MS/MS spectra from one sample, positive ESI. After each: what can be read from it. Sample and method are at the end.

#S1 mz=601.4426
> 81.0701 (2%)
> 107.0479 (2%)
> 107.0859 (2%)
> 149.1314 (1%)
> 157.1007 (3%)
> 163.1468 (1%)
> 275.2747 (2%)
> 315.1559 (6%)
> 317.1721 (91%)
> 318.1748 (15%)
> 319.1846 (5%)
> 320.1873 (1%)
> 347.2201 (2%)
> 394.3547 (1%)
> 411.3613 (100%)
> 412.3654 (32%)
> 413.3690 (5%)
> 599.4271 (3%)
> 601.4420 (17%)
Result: Tentative composition C37H61O6+. This scan alone may not settle the call. It comes off at 9.1 min.

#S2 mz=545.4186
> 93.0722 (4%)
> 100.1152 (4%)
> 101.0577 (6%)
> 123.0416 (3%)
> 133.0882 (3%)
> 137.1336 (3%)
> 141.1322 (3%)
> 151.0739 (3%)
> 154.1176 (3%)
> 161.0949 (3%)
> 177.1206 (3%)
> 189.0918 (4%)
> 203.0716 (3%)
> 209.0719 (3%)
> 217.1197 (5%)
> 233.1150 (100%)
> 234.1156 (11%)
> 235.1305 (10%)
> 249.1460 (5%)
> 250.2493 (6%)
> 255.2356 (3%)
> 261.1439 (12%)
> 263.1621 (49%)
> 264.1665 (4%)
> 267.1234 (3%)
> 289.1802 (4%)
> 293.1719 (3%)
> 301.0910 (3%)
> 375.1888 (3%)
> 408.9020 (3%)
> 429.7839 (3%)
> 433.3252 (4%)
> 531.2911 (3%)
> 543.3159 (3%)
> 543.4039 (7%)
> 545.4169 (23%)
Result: Tentative composition C34H57O5+. This scan alone may not settle the call. It comes off at 9.1 min.

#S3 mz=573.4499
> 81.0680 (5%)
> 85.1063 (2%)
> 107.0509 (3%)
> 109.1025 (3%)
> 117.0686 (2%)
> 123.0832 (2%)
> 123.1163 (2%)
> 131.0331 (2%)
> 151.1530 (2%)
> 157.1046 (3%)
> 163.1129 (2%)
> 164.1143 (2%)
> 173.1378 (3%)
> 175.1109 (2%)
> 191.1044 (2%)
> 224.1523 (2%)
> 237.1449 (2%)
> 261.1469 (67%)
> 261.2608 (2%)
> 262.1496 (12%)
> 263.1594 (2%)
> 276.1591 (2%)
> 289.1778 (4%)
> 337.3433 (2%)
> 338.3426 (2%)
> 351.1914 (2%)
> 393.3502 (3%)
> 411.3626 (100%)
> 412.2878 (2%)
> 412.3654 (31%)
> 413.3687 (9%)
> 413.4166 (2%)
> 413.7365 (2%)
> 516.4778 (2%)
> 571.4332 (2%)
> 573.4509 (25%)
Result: Tentative composition C36H61O5+. This scan alone may not settle the call. It comes off at 9.2 min.

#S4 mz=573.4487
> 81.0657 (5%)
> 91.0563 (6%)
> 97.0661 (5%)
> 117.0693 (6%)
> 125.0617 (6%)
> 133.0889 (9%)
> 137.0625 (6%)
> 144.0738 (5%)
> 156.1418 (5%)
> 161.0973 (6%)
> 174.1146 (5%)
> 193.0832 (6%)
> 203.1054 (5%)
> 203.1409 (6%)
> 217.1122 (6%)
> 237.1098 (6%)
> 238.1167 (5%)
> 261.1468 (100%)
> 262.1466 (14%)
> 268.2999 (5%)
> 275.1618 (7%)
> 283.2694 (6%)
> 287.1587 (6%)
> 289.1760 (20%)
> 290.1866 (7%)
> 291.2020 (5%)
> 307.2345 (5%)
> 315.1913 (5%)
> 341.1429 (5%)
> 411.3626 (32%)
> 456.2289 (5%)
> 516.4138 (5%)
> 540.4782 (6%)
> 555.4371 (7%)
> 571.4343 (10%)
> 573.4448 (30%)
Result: Tentative composition C36H61O5+. This scan alone may not settle the call. It comes off at 9.2 min.

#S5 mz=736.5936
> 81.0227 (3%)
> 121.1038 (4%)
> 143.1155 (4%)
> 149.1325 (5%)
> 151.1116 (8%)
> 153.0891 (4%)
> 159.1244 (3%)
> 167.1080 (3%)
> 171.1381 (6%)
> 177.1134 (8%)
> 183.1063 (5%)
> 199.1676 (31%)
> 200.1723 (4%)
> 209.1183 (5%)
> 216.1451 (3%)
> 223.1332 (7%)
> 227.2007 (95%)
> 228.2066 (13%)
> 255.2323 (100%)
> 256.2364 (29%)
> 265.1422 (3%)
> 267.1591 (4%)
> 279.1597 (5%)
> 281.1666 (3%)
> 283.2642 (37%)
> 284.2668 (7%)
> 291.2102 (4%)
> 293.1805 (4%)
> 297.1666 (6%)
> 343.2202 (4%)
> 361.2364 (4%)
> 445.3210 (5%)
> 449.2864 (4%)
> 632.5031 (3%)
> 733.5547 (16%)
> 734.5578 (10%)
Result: C40H82NO10+; most likely C40H78O10 as [M+NH4]+. No structure assigned. Likely class: Glycerolipids. This scan alone may not settle the call. It comes off at 9.3 min.
Peaks: 149.1325 = C11H17+; 151.1116 = C10H15O+; 171.1381 = C10H19O2+; 209.1183 = C12H17O3+; 223.1332 = C13H19O3+; 227.2007 = C14H27O2+; 255.2323 = C16H31O2+; 267.1591 = C15H23O4+; 279.1597 = C16H23O4+; 283.2642 = C18H35O2+; 291.2102 = C22H27+; 361.2364 = C22H33O4+
Structure candidates for C40H78O10 [M+NH4]+, most likely first: CCCCCCCCCCCCCC(=O)OCCOCCOCCOCCOCCOCCOCCOC(=O)CCCCCCCCCCC (in silico): 15%; none of these: 85%

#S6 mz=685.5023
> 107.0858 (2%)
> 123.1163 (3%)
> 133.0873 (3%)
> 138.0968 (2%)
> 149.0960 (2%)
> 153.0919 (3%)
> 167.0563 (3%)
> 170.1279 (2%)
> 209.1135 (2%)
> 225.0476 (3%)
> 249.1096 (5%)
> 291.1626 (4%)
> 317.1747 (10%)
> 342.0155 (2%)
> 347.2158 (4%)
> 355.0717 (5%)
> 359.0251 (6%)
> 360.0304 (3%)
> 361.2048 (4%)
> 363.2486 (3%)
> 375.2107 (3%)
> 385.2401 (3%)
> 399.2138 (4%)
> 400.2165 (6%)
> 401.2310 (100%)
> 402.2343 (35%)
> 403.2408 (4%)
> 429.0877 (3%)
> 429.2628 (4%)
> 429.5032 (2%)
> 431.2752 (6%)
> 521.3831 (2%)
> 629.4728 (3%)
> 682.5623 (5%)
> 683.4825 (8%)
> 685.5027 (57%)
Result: Tentative composition C40H70NaO7+. It comes off at 9.3 min.
Peaks: 249.1096 = C12H18NaO4+; 317.1747 = C19H25O4+; 399.2138 = C22H32NaO5+; 401.2310 = C22H34NaO5+; 429.2628 = C24H38NaO5+; 431.2752 = C24H40NaO5+; 685.5027 = C40H70NaO7+ (precursor)

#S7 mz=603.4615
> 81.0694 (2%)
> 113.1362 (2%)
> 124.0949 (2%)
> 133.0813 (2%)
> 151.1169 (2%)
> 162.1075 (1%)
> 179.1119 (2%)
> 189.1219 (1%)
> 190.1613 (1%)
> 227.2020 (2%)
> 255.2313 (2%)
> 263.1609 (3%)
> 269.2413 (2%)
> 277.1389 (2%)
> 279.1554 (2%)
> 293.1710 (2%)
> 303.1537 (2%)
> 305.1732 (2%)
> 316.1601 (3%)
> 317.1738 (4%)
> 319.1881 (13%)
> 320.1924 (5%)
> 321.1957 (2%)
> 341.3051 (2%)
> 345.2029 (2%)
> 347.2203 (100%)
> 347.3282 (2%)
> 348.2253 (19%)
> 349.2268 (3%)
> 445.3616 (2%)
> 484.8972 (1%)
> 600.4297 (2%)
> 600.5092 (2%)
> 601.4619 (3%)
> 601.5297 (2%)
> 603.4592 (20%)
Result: Tentative composition C37H63O6+. This scan alone may not settle the call. It comes off at 9.3 min.
Peaks: 317.1738 = C19H25O4+; 347.2203 = C21H31O4+; 603.4592 = C37H63O6+ (precursor)

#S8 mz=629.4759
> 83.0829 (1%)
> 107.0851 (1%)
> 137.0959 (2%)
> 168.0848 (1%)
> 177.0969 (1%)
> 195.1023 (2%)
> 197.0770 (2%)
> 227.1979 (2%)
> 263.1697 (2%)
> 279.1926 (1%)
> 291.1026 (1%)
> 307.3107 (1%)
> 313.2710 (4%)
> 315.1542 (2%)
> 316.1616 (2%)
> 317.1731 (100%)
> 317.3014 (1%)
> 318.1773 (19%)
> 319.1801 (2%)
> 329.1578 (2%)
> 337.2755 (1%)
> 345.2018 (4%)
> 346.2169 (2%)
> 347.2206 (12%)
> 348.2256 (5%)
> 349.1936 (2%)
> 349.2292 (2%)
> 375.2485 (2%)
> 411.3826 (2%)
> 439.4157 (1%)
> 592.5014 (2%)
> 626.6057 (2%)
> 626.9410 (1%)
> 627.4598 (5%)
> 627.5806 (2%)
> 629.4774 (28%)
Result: C37H66NaO6+; most likely C37H66O6 as [M+Na]+. No structure assigned. Another ion of the same compound would help confirm this. It comes off at 9.4 min.

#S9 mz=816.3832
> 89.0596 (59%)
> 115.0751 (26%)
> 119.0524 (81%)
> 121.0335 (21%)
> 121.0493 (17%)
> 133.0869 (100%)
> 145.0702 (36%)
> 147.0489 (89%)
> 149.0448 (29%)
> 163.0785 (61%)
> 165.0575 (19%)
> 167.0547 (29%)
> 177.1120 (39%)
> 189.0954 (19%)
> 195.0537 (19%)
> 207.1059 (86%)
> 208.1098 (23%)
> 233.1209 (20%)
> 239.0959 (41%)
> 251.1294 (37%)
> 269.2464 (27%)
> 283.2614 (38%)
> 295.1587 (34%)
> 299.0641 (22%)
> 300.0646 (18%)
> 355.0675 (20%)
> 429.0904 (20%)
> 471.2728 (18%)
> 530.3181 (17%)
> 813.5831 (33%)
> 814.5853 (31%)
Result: Small ions: 133.0869 C6H13O3+, 89.0596 C4H9O2+. Commonly read as 133.0869 (polyethylene glycol unit), 89.0596 (polyethylene glycol unit), though other structures fit. It comes off at 9.4 min.

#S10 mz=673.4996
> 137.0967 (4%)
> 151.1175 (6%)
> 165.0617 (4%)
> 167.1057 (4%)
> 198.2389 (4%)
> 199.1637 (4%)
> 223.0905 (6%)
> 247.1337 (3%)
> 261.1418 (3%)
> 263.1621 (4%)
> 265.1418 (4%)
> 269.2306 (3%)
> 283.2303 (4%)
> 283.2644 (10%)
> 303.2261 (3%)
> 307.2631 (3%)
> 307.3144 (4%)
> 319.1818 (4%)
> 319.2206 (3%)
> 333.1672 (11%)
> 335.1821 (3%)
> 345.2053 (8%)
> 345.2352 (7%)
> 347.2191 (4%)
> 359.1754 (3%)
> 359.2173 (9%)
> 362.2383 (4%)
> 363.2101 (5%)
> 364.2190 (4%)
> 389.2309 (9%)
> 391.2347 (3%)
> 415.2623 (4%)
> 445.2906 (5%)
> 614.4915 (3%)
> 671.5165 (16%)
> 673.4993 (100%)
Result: Small ions: 137.0967 C9H13O+. It comes off at 9.6 min.

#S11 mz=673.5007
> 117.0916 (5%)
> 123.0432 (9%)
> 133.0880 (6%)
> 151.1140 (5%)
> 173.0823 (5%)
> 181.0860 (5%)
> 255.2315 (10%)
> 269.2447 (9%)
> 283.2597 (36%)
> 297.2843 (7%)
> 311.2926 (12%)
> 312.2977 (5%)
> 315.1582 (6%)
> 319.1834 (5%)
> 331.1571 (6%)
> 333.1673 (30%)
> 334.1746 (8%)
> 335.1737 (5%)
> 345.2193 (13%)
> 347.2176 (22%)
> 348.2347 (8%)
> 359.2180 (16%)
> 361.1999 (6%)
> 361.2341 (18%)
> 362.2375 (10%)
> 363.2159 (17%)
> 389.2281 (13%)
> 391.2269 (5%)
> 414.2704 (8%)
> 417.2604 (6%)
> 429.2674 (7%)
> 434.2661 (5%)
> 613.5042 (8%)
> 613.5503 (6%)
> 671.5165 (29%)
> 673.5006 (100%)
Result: Small ions: 117.0916 C6H13O2+. It comes off at 9.7 min.

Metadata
Species: Homo sapiens
MS platform: maXis
Time: clinic visit
Material: hand skin swab
Clinical group: transplant recipients, chronic illness
Side: Right
Extract: methanol 100%
Method: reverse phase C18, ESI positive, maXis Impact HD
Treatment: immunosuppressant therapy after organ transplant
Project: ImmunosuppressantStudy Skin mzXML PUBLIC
